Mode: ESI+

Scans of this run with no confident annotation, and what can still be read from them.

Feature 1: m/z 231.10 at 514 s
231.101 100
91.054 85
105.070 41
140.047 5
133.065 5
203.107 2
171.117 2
Small ions: 105.070 C8H9+, 91.054 C7H7+. Commonly read as 91.054 (benzyl or tropylium), though other structures fit.

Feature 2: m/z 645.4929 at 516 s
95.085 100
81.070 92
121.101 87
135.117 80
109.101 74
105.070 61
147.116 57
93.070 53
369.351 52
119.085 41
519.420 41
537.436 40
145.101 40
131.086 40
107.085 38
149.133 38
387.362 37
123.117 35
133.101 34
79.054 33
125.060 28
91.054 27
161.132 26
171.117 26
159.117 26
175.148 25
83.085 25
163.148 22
Small ions: 135.117 C10H15+, 121.101 C9H13+, 109.101 C8H13+, 95.085 C7H11+, 81.070 C6H9+.

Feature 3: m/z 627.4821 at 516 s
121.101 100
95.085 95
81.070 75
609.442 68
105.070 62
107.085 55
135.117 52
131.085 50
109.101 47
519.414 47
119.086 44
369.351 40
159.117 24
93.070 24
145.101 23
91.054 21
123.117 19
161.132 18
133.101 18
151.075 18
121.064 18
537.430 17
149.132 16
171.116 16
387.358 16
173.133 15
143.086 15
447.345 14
Small ions: 121.101 C9H13+, 107.085 C8H11+, 105.070 C8H9+, 95.085 C7H11+, 81.070 C6H9+.

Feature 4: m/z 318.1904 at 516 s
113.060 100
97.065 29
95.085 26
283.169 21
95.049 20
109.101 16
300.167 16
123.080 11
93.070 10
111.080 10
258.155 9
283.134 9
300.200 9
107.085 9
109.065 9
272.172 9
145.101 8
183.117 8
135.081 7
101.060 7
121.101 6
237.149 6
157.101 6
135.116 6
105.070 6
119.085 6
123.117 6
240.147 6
Small ions: 113.060 C6H9O2+, 109.101 C8H13+, 97.065 C6H9O+, 95.085 C7H11+, 95.049 C6H7O+.

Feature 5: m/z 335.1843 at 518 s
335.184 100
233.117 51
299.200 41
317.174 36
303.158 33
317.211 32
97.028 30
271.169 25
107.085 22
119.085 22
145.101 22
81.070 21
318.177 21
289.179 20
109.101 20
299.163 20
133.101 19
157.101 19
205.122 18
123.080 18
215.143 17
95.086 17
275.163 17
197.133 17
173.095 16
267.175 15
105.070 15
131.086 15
Small ions: 119.085 C9H11+, 109.101 C8H13+, 107.085 C8H11+, 97.028 C5H5O2+, 81.070 C6H9+.

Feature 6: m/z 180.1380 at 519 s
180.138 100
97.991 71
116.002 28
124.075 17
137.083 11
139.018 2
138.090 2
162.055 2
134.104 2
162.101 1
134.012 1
Small ions: 124.075 C7H10NO+.

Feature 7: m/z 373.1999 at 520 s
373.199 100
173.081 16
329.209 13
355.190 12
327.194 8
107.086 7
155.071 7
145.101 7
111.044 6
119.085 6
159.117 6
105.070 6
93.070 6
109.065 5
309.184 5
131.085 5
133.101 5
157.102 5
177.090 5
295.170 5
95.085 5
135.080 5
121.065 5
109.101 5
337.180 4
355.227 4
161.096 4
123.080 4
Small ions: 173.081 C8H13O4+, 155.071 C8H11O3+, 119.085 C9H11+, 111.044 C6H7O2+, 107.086 C8H11+.

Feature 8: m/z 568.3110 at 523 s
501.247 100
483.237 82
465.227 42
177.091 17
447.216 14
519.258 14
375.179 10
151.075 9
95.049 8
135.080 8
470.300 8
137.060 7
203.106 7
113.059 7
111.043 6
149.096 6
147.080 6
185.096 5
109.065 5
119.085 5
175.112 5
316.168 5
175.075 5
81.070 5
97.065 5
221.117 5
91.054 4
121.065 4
Small ions: 151.075 C9H11O2+, 137.060 C8H9O2+, 135.080 C9H11O+, 113.059 C6H9O2+, 95.049 C6H7O+.

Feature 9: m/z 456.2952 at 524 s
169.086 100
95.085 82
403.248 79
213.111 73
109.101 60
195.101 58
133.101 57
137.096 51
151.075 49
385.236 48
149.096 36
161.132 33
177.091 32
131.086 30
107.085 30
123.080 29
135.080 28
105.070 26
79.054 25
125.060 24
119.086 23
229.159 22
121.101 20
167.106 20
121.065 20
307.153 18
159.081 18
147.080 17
Small ions: 169.086 C9H13O3+, 151.075 C9H11O2+, 137.096 C9H13O+, 109.101 C8H13+, 95.085 C7H11+.

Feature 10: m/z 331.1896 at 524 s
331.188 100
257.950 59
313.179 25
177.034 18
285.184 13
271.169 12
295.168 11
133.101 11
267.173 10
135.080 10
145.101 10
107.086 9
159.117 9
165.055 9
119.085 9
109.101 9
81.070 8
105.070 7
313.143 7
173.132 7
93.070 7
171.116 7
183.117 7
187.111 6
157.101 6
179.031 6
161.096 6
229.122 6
Small ions: 159.117 C12H15+, 135.080 C9H11O+, 119.085 C9H11+, 109.101 C8H13+, 107.086 C8H11+.

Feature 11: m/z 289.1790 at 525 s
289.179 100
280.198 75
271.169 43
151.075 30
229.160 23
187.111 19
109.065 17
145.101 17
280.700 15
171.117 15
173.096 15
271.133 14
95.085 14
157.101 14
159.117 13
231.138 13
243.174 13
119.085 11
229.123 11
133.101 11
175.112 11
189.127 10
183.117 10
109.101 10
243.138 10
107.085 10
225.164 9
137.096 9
Small ions: 171.117 C13H15+, 159.117 C12H15+, 157.101 C12H13+, 109.065 C7H9O+, 95.085 C7H11+.

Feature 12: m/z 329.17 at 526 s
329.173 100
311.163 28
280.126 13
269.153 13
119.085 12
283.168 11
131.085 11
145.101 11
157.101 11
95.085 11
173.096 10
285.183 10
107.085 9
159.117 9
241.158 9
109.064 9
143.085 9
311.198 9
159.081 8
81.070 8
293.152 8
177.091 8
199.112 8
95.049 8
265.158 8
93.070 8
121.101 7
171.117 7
Small ions: 157.101 C12H13+, 131.085 C10H11+, 119.085 C9H11+, 107.085 C8H11+, 95.085 C7H11+.

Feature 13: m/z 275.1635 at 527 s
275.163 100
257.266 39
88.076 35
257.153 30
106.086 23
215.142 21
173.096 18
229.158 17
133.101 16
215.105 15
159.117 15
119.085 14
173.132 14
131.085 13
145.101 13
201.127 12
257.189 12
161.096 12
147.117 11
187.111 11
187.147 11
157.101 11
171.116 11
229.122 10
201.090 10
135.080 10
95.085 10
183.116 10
Small ions: 173.132 C13H17+, 159.117 C12H15+, 131.085 C10H11+, 119.085 C9H11+, 88.076 C4H10NO+.

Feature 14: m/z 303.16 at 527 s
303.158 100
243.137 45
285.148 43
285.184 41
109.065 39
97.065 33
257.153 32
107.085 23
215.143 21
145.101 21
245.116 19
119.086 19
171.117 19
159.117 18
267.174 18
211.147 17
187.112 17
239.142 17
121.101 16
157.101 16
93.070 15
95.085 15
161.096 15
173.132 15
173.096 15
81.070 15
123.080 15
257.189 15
Small ions: 171.117 C13H15+, 119.086 C9H11+, 109.065 C7H9O+, 107.085 C8H11+, 97.065 C6H9O+.

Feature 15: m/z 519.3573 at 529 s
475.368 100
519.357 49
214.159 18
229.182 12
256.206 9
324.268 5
Unassigned.

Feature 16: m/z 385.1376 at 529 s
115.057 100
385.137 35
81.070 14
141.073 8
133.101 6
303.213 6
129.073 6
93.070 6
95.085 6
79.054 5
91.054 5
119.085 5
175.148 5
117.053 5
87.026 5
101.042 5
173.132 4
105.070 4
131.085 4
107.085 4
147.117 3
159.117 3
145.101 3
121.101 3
Small ions: 95.085 C7H11+, 93.070 C7H9+, 81.070 C6H9+, 79.054 C6H7+.

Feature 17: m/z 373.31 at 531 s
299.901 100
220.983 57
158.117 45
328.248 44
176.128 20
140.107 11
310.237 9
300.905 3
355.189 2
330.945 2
Small ions: 158.117 C8H16NO2+, 140.107 C8H14NO+.

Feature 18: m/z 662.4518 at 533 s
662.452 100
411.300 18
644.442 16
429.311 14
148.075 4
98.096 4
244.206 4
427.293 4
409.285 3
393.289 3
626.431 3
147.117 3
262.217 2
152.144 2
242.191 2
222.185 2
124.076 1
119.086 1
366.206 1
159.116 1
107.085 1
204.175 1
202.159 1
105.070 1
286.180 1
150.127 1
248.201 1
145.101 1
Small ions: 152.144 C10H18N+, 147.117 C11H15+, 124.076 C7H10NO+, 119.086 C9H11+, 98.096 C6H12N+.

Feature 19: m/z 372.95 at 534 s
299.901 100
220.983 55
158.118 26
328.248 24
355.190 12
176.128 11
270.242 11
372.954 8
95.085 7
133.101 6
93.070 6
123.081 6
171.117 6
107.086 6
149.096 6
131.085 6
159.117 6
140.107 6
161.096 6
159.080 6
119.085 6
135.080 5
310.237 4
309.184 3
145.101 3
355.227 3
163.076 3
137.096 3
Small ions: 171.117 C13H15+, 158.118 C8H16NO2+, 123.081 C8H11O+, 95.085 C7H11+, 93.070 C7H9+.
